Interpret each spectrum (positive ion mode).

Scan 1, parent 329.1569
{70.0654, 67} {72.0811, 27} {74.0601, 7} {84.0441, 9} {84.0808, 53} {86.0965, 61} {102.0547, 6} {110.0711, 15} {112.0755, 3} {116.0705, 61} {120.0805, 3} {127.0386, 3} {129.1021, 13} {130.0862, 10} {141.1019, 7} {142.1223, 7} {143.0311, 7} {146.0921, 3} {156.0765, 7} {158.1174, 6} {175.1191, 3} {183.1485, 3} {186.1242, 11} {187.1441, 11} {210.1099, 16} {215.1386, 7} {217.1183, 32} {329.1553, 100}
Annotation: By mass alone: 116.0705 C5H10NO2+, 102.0547 C4H8NO2+, 86.0965 C5H12N+, 84.0808 C5H10N+, 84.0441 C4H6NO+, 74.0601 C3H8NO+, 72.0811 C4H10N+, 70.0654 C4H8N+. Commonly read as 86.0965 (leucine or isoleucine immonium), 84.0808 (lysine or pipecolate immonium), 70.0654 (proline immonium), though other structures fit. Elutes at 57 s.

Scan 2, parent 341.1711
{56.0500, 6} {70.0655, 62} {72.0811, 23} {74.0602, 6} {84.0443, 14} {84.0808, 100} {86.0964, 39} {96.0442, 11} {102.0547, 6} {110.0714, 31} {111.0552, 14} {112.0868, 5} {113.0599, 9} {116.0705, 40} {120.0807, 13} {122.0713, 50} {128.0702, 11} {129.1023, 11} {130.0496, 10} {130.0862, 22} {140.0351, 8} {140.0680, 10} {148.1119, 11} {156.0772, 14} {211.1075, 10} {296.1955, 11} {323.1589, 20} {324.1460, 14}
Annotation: Ranked ion formulas (unconfirmed): C17H21N6O2+ 0.30. Mass differences fit NH3 to 324.1460. By mass alone: 148.1119 C10H14N+, 130.0496 C5H8NO3+, 129.1023 C6H13N2O+, 120.0807 C8H10N+, 116.0705 C5H10NO2+, 113.0599 C6H9O2+, 111.0552 C5H7N2O+, 102.0547 C4H8NO2+, 86.0964 C5H12N+, 84.0808 C5H10N+, 84.0443 C4H6NO+, 74.0602 C3H8NO+, 72.0811 C4H10N+, 70.0655 C4H8N+, 56.0500 C3H6N+. Commonly read as 86.0964 (leucine or isoleucine immonium), 84.0808 (lysine or pipecolate immonium), 70.0655 (proline immonium), though other structures fit. Elutes at 53 s.

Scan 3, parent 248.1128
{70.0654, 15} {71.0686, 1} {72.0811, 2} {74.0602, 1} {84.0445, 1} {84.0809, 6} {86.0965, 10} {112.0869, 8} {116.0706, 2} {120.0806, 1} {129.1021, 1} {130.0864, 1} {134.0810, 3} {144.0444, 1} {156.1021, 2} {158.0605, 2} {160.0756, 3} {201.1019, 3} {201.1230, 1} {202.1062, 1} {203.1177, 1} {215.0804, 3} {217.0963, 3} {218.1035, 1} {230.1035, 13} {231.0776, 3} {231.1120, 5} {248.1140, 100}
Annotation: Ion formula probably C11H14N5O2+. This scan alone may not settle the call. Elutes at 54 s.
Peak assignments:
248.1140 C11H14N5O2+ precursor
231.1120 C11H13N5O+•
230.1035 C11H12N5O+ loss of H2O
218.1035 C10H12N5O+ loss of CH2O
217.0963 C10H11N5O+•
215.0804 C10H9N5O+•
201.1019 C10H11N5+•
144.0444 C9H6NO+
120.0806 C8H10N+
116.0706 C5H10NO2+
112.0869 C5H10N3+
84.0809 C5H10N+
84.0445 C4H6NO+
74.0602 C3H8NO+
72.0811 C4H10N+
70.0654 C4H8N+

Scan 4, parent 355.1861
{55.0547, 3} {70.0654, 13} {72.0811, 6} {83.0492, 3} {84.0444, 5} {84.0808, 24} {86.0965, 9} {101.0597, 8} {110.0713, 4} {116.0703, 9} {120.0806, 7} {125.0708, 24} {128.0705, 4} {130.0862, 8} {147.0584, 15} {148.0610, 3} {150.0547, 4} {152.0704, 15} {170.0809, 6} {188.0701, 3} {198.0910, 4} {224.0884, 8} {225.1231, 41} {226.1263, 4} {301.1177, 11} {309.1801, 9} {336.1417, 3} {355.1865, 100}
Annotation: Ion formula probably C17H27N2O6+. This ion alone may not settle the call. Elutes at 51 s.
Peak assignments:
355.1865 C17H27N2O6+ precursor
309.1801 C16H25N2O4+ loss of CH2O2
225.1231 C11H17N2O3+
188.0701 C11H10NO2+
170.0809 C8H12NO3+
152.0704 C8H10NO2+
150.0547 C8H8NO2+
128.0705 C6H10NO2+
125.0708 C6H9N2O+
120.0806 C8H10N+
116.0703 C5H10NO2+
101.0597 C5H9O2+
86.0965 C5H12N+
84.0808 C5H10N+
84.0444 C4H6NO+
83.0492 C5H7O+
72.0811 C4H10N+
70.0654 C4H8N+
55.0547 C4H7+

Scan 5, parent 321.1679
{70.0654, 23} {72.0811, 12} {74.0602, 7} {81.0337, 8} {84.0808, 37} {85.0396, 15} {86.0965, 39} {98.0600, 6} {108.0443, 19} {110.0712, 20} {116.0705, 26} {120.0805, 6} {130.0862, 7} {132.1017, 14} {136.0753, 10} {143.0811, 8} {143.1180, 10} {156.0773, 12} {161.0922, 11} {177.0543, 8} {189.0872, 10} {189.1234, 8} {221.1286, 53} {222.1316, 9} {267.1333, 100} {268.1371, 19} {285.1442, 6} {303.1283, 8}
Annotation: By mass alone: 143.1180 C7H15N2O+, 143.0811 C6H11N2O2+, 120.0805 C8H10N+, 116.0705 C5H10NO2+, 86.0965 C5H12N+, 85.0396 C3H5N2O+, 84.0808 C5H10N+, 81.0337 C5H5O+, 74.0602 C3H8NO+, 72.0811 C4H10N+, 70.0654 C4H8N+. Commonly read as 86.0965 (leucine or isoleucine immonium), 84.0808 (lysine or pipecolate immonium), 70.0654 (proline immonium), though other structures fit. Elutes at 52 s.

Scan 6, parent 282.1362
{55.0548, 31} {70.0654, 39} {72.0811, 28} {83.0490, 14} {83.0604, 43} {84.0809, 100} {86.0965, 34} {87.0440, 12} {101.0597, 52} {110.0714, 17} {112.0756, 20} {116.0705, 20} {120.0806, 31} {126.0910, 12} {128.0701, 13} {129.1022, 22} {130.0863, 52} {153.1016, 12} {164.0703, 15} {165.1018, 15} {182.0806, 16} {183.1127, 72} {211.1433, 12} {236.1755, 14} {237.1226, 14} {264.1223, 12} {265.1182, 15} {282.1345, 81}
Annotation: By mass alone: 120.0806 C8H10N+, 116.0705 C5H10NO2+, 87.0440 C4H7O2+, 86.0965 C5H12N+, 84.0809 C5H10N+, 83.0604 C4H7N2+, 72.0811 C4H10N+, 70.0654 C4H8N+, 55.0548 C4H7+. Commonly read as 120.0806 (phenylalanine immonium), 86.0965 (leucine or isoleucine immonium), 84.0809 (lysine or pipecolate immonium), though other structures fit. Elutes at 53 s.

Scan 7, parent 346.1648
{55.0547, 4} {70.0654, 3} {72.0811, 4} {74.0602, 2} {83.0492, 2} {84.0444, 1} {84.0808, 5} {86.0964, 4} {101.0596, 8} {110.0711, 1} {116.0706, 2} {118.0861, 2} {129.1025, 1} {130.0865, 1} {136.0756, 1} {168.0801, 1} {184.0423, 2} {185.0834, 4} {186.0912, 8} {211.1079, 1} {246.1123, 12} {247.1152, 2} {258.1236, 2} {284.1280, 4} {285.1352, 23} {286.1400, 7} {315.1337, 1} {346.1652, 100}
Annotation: By mass alone: 129.1025 C6H13N2O+, 118.0861 C5H12NO2+, 116.0706 C5H10NO2+, 86.0964 C5H12N+, 84.0808 C5H10N+, 74.0602 C3H8NO+, 72.0811 C4H10N+, 70.0654 C4H8N+, 55.0547 C4H7+. Commonly read as 84.0808 (lysine or pipecolate immonium), though other structures fit. Elutes at 57 s.

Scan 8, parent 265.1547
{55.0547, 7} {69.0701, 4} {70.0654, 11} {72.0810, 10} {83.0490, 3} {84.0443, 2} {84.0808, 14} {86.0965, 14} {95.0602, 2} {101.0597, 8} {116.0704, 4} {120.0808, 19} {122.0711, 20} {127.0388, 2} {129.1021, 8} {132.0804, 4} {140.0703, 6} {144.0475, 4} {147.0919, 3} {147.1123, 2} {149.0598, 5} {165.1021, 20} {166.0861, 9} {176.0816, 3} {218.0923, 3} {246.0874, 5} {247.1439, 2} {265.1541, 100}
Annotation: Likely formula C14H20N2O3 ([M+H]+, ion C14H21N2O3+). Elutes at 56 s.
Peak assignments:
265.1541 C14H21N2O3+ precursor
247.1439 C14H19N2O2+ loss of H2O
218.0923 C13H14O3+•
166.0861 C9H12NO2+ loss of C5H9NO
165.1021 C9H13N2O+
149.0598 C9H9O2+
147.1123 C6H15N2O2+
147.0919 C9H11N2+
140.0703 C7H10NO2+
132.0804 C9H10N+
129.1021 C6H13N2O+
127.0388 C6H7O3+
120.0808 C8H10N+
116.0704 C5H10NO2+
101.0597 C5H9O2+
95.0602 C5H7N2+
86.0965 C5H12N+
84.0808 C5H10N+
84.0443 C4H6NO+
83.0490 C5H7O+
72.0810 C4H10N+
70.0654 C4H8N+
69.0701 C5H9+
55.0547 C4H7+

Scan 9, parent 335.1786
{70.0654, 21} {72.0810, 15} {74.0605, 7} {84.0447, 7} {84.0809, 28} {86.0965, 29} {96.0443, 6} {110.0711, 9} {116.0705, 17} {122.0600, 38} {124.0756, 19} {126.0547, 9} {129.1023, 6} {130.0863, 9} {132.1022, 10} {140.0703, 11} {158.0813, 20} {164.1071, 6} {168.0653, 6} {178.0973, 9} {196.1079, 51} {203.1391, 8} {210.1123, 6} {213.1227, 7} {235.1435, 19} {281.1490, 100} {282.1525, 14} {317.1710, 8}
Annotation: Likely formula C14H26N2O7 ([M+H]+, ion C14H27N2O7+). Elutes at 51 s.
Peak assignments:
317.1710 C14H25N2O6+ loss of H2O
281.1490 C14H21N2O4+ loss of 3 H2O
235.1435 C13H19N2O2+
213.1227 C10H17N2O3+
210.1123 C11H16NO3+
203.1391 C9H19N2O3+
196.1079 C11H16O3+•
168.0653 C8H10NO3+
164.1071 C10H14NO+
158.0813 C7H12NO3+
140.0703 C7H10NO2+
132.1022 C6H14NO2+
129.1023 C6H13N2O+
126.0547 C6H8NO2+
124.0756 C7H10NO+
122.0600 C7H8NO+
116.0705 C5H10NO2+
96.0443 C5H6NO+
86.0965 C5H12N+
84.0809 C5H10N+
84.0447 C4H6NO+
74.0605 C3H8NO+
72.0810 C4H10N+
70.0654 C4H8N+

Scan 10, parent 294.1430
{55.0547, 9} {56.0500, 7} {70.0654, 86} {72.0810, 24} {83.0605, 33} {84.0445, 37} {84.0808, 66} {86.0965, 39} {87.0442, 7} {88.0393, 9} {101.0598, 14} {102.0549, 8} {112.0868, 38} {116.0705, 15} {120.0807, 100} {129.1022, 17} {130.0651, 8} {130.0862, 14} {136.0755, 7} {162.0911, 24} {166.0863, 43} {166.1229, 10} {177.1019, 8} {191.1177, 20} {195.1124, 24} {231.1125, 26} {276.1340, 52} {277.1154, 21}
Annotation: Tentatively Gln-Phe, NC(=O)CCC(N)C(=O)NC(Cc1ccccc1)C(=O)O or a related isomer (C14H19N3O4, [M+H]+). Likely class: Carboxylic acids and derivatives. Elutes at 57 s.
Peak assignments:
276.1340 C14H18N3O3+ loss of H2O
231.1125 C13H15N2O2+ loss of CH5NO2
195.1124 C10H15N2O2+ loss of C4H5NO2
191.1177 C11H15N2O+
177.1019 C10H13N2O+
166.1229 C10H16NO+
166.0863 C9H12NO2+
162.0911 C10H12NO+
136.0755 C8H10NO+
130.0651 C9H8N+
129.1022 C6H13N2O+
120.0807 C8H10N+
116.0705 C5H10NO2+
112.0868 C5H10N3+
102.0549 C4H8NO2+
101.0598 C5H9O2+
88.0393 C3H6NO2+
87.0442 C4H7O2+
86.0965 C5H12N+
84.0808 C5H10N+
84.0445 C4H6NO+
83.0605 C4H7N2+
72.0810 C4H10N+
70.0654 C4H8N+
56.0500 C3H6N+
55.0547 C4H7+
Structure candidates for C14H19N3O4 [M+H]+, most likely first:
Gln-Phe, NC(=O)CCC(N)C(=O)NC(Cc1ccccc1)C(=O)O: 0.61
none of these: 0.39

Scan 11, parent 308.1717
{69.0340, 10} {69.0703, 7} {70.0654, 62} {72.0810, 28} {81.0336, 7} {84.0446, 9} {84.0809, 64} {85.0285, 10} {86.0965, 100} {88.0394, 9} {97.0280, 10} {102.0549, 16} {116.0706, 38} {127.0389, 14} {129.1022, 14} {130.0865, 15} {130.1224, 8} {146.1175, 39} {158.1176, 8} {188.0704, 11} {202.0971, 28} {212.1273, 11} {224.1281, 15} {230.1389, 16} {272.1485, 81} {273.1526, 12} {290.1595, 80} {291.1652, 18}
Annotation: Ion formula probably C13H26NO7+. Elutes at 56 s.
Peak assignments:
290.1595 C13H24NO6+ loss of H2O
272.1485 C13H22NO5+ loss of 2 H2O
230.1389 C11H20NO4+ loss of C2H6O3
224.1281 C12H18NO3+ loss of CH8O4
212.1273 C11H18NO3+ loss of C2H8O4
158.1176 C8H16NO2+
146.1175 C7H16NO2+
130.1224 C7H16NO+
127.0389 C6H7O3+
116.0706 C5H10NO2+
102.0549 C4H8NO2+
97.0280 C5H5O2+
88.0394 C3H6NO2+
86.0965 C5H12N+
85.0285 C4H5O2+
84.0809 C5H10N+
84.0446 C4H6NO+
81.0336 C5H5O+
72.0810 C4H10N+
70.0654 C4H8N+
69.0703 C5H9+
69.0340 C4H5O+

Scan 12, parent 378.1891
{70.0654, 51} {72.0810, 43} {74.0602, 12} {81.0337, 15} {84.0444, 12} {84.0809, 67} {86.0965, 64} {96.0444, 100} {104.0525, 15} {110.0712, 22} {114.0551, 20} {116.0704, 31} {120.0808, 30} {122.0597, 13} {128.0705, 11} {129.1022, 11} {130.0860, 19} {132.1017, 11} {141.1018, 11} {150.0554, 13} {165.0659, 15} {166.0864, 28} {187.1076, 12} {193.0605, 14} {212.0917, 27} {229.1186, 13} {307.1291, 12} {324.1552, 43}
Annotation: By mass alone: 120.0808 C8H10N+, 116.0704 C5H10NO2+, 114.0551 C5H8NO2+, 86.0965 C5H12N+, 84.0809 C5H10N+, 84.0444 C4H6NO+, 81.0337 C5H5O+, 74.0602 C3H8NO+, 72.0810 C4H10N+, 70.0654 C4H8N+. Commonly read as 120.0808 (phenylalanine immonium), 86.0965 (leucine or isoleucine immonium), 84.0809 (lysine or pipecolate immonium), though other structures fit. Elutes at 51 s.

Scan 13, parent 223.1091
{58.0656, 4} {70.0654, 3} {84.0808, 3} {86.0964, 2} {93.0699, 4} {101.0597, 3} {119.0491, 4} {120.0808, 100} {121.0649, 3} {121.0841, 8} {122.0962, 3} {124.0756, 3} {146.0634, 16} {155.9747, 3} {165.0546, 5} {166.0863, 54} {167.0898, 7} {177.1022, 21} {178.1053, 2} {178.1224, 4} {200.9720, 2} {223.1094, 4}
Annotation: [M+H]+ of C11H14N2O3; probably Glycyl-phenylalanine, NCC(=O)NC(Cc1ccccc1)C(=O)O or a near isomer. Likely class: Carboxylic acids and derivatives. Elutes at 53 s.
Peak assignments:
223.1094 C11H15N2O3+ precursor
177.1022 C10H13N2O+ loss of CH2O2
166.0863 C9H12NO2+ loss of C2H3NO
165.0546 C9H9O3+ loss of C2H6N2
120.0808 C8H10N+
93.0699 C7H9+
58.0656 C3H8N+
Structure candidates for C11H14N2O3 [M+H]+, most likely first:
Glycyl-phenylalanine, NCC(=O)NC(Cc1ccccc1)C(=O)O: 0.85
none of these: 0.15

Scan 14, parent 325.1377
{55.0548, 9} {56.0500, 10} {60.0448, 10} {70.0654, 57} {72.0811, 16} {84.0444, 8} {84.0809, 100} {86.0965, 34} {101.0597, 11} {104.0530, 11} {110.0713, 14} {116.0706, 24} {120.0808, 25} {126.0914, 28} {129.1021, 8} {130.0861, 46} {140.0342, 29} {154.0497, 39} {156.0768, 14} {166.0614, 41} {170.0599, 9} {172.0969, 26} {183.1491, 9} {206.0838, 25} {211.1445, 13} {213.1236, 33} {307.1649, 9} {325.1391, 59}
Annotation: Ranked ion formulas (unconfirmed): C15H21N2O6+ 0.17. By mass alone: 140.0342 C6H6NO3+, 120.0808 C8H10N+, 116.0706 C5H10NO2+, 86.0965 C5H12N+, 84.0809 C5H10N+, 84.0444 C4H6NO+, 72.0811 C4H10N+, 70.0654 C4H8N+, 60.0448 C2H6NO+, 56.0500 C3H6N+, 55.0548 C4H7+. Commonly read as 120.0808 (phenylalanine immonium), 86.0965 (leucine or isoleucine immonium), 84.0809 (lysine or pipecolate immonium), though other structures fit. Elutes at 52 s.

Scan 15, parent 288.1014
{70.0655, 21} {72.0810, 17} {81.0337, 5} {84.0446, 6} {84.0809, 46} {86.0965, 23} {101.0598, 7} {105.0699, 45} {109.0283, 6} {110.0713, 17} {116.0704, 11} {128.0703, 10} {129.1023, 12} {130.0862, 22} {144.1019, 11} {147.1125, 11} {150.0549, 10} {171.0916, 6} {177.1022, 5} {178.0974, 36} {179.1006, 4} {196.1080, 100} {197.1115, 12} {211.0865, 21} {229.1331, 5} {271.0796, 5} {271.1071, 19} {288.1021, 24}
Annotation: Ranked ion formulas (unconfirmed): C11H18N3O4S+ 0.10. By mass alone: 171.0916 C11H11N2+, 147.1125 C6H15N2O2+, 116.0704 C5H10NO2+, 105.0699 C8H9+, 86.0965 C5H12N+, 84.0809 C5H10N+, 84.0446 C4H6NO+, 72.0810 C4H10N+, 70.0655 C4H8N+. Commonly read as 86.0965 (leucine or isoleucine immonium), 84.0809 (lysine or pipecolate immonium), 70.0655 (proline immonium), though other structures fit. Elutes at 52 s.

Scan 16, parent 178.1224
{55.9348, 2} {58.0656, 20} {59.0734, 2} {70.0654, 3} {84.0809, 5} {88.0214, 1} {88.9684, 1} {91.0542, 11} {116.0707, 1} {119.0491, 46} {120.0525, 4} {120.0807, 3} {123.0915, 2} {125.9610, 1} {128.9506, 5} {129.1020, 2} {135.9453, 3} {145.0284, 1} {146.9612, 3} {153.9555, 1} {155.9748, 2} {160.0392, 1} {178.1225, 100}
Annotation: [M]+ of C11H16NO, probably trimethyl(phenacyl)azanium, C[N+](C)(C)CC(=O)c1ccccc1. Elutes at 55 s.
Peak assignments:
178.1225 C11H16NO+ precursor
120.0807 C8H10N+ loss of C3H6O
119.0491 C8H7O+ (piece *CC(=O)c1ccccc1)
91.0542 C7H7+ loss of C4H9NO
84.0809 C5H10N+ loss of C6H6O
70.0654 C4H8N+
58.0656 C3H8N+ dimethyliminium
Structure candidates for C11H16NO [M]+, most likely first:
trimethyl(phenacyl)azanium, C[N+](C)(C)CC(=O)c1ccccc1: 0.74
none of these: 0.26

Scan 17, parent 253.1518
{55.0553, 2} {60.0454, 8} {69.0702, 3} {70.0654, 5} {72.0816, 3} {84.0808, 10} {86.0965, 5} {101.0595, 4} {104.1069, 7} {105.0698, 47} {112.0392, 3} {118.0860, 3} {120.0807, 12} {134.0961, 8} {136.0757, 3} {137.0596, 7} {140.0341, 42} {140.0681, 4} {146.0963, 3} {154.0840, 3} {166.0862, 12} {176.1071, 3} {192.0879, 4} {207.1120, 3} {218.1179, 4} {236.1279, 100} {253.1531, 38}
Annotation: Likely formula C11H22N2O3 ([M+Na]+, ion C11H22N2NaO3+). Elutes at 56 s.

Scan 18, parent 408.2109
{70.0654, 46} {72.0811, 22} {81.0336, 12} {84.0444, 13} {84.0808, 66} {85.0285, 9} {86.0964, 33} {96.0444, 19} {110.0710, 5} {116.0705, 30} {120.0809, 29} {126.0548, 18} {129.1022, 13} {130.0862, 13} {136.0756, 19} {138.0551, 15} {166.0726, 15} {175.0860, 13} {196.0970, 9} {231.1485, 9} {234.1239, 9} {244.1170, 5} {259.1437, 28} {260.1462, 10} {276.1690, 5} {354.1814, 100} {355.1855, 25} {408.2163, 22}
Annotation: Ranked ion formulas (unconfirmed): C20H30N3O6+ 0.09. Mass differences fit 3 H2O to 354.1814. By mass alone: 138.0551 C7H8NO2+, 120.0809 C8H10N+, 116.0705 C5H10NO2+, 86.0964 C5H12N+, 85.0285 C4H5O2+, 84.0808 C5H10N+, 84.0444 C4H6NO+, 72.0811 C4H10N+, 70.0654 C4H8N+. Commonly read as 120.0809 (phenylalanine immonium), 86.0964 (leucine or isoleucine immonium), 84.0808 (lysine or pipecolate immonium), though other structures fit. Elutes at 53 s.

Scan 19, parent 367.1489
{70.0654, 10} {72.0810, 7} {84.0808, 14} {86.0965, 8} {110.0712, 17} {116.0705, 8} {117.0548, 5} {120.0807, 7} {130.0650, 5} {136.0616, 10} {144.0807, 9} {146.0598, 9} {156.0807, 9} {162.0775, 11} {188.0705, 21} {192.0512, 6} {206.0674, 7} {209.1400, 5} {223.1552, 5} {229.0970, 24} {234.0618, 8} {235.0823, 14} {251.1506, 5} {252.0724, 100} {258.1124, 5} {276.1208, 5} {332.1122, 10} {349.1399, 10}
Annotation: [M+H]+ of C17H22N2O7; probably 1-beta-D-Glucopyranosyl-L-tryptophan, NC(Cc1cn(C2OC(CO)C(O)C(O)C2O)c2ccccc12)C(=O)O or a near isomer. Elutes at 51 s.
Peak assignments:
349.1399 C17H21N2O6+ loss of H2O
332.1122 C17H18NO6+ loss of H2O + NH3
258.1124 C15H16NO3+
252.0724 C11H12N2O5+•
235.0823 C9H15O7+
234.0618 C8H12NO7+
229.0970 C13H13N2O2+
192.0512 C6H10NO6+
188.0705 C11H10NO2+
156.0807 C11H10N+
146.0598 C9H8NO+
144.0807 C10H10N+
130.0650 C9H8N+
120.0807 C8H10N+
117.0548 C5H9O3+
116.0705 C5H10NO2+
86.0965 C5H12N+
84.0808 C5H10N+
72.0810 C4H10N+
70.0654 C4H8N+
Structure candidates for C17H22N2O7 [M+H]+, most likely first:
1-beta-D-Glucopyranosyl-L-tryptophan, NC(Cc1cn(C2OC(CO)C(O)C(O)C2O)c2ccccc12)C(=O)O: 0.17
Tryptophan 2-C-mannoside, NC(Cc1c(C2OC(CO)C(O)C(O)C2O)[nH]c2ccccc12)C(=O)O: 0.11
none of these: 0.72

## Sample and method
Organism or sample type: Mus musculus
Instrument: Q Exactive
Sample metadata: material: feces; method: C18 UHPLC, Q Exactive, positive mode; strain: C57BL/6N
Title: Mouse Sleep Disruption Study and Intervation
Tags: Sleep Disruption
